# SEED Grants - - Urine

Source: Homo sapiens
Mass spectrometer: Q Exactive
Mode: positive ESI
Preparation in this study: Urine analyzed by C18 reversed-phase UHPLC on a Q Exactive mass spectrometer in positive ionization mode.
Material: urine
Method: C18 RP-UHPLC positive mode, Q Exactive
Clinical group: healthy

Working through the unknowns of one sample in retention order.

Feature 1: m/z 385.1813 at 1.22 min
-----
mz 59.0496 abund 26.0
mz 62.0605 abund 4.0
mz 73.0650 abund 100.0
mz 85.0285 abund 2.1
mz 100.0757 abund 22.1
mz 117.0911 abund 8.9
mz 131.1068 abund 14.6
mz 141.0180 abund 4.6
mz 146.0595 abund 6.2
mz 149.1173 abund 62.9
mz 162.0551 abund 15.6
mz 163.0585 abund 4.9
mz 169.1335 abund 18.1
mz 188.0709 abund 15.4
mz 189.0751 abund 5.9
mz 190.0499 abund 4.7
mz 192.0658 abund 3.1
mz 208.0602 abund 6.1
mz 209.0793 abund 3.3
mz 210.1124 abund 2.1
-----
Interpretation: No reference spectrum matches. Tentative formulas, best first: C14H29N2O10+ 0.39. Small ions: 169.1335 C9H17N2O+, 149.1173 C7H17O3+, 131.1068 C7H15O2+, 117.0911 C6H13O2+, 100.0757 C5H10NO+, 73.0650 C4H9O+, 59.0496 C3H7O+.

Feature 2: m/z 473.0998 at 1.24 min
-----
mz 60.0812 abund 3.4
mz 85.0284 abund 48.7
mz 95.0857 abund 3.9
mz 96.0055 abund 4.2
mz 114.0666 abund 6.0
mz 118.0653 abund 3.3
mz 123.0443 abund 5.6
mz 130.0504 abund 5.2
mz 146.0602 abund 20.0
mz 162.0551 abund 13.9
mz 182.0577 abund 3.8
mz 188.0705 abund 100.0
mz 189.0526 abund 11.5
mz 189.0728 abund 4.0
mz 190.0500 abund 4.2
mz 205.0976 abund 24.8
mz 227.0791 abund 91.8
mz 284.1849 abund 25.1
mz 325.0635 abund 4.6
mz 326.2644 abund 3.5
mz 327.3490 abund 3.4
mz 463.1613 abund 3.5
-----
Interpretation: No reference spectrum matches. Tentative formulas, best first: C16H22N2NaO13+ 0.18. Small ions: 130.0504 C5H8NO3+, 123.0443 C7H7O2+, 85.0284 C4H5O2+. Possible markers: 85.0284 (the acylcarnitine marker).

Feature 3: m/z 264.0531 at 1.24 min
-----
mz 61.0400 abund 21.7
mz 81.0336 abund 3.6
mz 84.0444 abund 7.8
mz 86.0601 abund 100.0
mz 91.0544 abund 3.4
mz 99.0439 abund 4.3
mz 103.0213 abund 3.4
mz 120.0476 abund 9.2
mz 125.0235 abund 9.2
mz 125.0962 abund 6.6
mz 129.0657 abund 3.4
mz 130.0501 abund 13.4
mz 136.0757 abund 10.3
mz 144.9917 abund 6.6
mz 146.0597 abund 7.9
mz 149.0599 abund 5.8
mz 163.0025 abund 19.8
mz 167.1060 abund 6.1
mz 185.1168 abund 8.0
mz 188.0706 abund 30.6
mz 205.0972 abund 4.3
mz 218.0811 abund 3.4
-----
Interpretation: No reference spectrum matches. Tentative formulas, best first: C12H11ClN3O2+ 0.44. Small ions: 136.0757 C8H10NO+, 130.0501 C5H8NO3+, 125.0962 C8H13O+, 125.0235 C6H5O3+, 86.0601 C4H8NO+, 84.0444 C4H6NO+.
